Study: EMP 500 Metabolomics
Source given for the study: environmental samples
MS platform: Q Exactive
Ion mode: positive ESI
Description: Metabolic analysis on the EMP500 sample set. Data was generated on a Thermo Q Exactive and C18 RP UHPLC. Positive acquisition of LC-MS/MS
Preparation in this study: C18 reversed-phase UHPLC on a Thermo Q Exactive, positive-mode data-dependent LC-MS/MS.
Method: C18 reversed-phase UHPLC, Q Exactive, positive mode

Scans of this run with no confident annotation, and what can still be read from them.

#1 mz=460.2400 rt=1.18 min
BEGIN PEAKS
[70.0654, 24] "C4H8N+"
[72.0811, 46] "C4H10N+"
[84.0445, 7] "C4H6NO+"
[84.0809, 5] "C5H10N+"
[86.0965, 100] "C5H12N+"
[102.0549, 6] "C4H8NO2+"
[116.0707, 10] "C5H10NO2+"
[129.1023, 10] "C6H13N2O+"
[130.0502, 5] "C5H8NO3+"
[133.0607, 19] "C4H9N2O3+"
[147.0766, 11] "C5H11N2O3+"
[173.1286, 8] "C8H17N2O2+"
[187.0716, 6] "C7H11N2O4+"
[187.1076, 8] "C8H15N2O3+"
[201.1231, 13] "C9H17N2O3+"
[215.1032, 6] "C9H15N2O4+"
[229.1188, 12] "C10H17N2O4+"
[229.1540, 8] "C11H21N2O3+"
[232.1290, 9] "C9H18N3O4+"
[246.1445, 8] "C10H20N3O4+"
[258.1073, 5] "C10H16N3O5+"
[260.1600, 7] "C11H22N3O4+"
END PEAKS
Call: C19H34N5O8+; most likely C19H33N5O8 as [M+H]+. No structure assigned. A better scan would help confirm this. (p = 0.93)

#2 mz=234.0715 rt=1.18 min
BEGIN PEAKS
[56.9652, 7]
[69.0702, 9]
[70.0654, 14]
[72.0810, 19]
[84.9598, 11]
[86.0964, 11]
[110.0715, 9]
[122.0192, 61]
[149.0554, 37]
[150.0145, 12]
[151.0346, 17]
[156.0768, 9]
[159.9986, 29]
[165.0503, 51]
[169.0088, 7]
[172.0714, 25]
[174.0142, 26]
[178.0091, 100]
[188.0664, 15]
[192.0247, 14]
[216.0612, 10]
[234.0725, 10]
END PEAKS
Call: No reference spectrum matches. No confident formula. Losses from the precursor: C3H6 to 192.0247, CH2O2 to 188.0664, C4H8 to 178.0091. By mass alone: 172.0714 C6H10N3O3+, 156.0768 C6H10N3O2+.

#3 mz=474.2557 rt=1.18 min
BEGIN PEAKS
[70.0654, 39] "C4H8N+"
[72.0811, 92] "C4H10N+"
[84.0809, 7] "C5H10N+"
[86.0965, 100] "C5H12N+"
[102.0550, 8] "C4H8NO2+"
[116.0708, 13] "C5H10NO2+"
[129.1022, 32] "C6H13N2O+"
[130.0501, 10] "C5H8NO3+"
[133.0608, 35] "C4H9N2O3+"
[147.0765, 20] "C5H11N2O3+"
[157.1334, 8] "C8H17N2O+"
[187.0717, 11] "C7H11N2O4+"
[187.1076, 11] "C8H15N2O3+"
[201.1236, 30] "C9H17N2O3+"
[215.1050, 7]
[215.1392, 19] "C10H19N2O3+"
[229.1186, 33] "C10H17N2O4+"
[229.1536, 7]
[232.1288, 11] "C9H18N3O4+"
[243.1337, 19] "C11H19N2O4+"
[246.1450, 21] "C10H20N3O4+"
[286.1391, 10] "C12H20N3O5+ (loss of C8H16N2O3)"
END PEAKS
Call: C20H36N5O8+; most likely C20H35N5O8 as [M+H]+. No structure assigned. A better scan would help confirm this. (p = 0.71)
